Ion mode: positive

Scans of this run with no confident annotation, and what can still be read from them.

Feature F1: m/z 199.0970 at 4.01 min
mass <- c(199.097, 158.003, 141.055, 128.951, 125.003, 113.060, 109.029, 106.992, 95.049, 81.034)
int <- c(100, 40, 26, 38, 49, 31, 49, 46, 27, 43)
Best ion formula, uncertain: C10H15O4+.

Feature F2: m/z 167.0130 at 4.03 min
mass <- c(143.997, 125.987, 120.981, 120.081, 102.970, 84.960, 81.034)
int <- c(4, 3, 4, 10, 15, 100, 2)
Reads as calcium adduct ion (CaC5H7N2O2+).

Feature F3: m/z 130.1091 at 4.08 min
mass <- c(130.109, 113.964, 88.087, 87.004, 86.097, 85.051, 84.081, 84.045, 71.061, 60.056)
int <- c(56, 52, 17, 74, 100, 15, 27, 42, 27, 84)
Mass differences fit C2H7N to 85.051. C4H12N5+; most likely C4H11N5 as [M+H]+. No structure assigned. Much of the strong signal is not assigned to this ion.
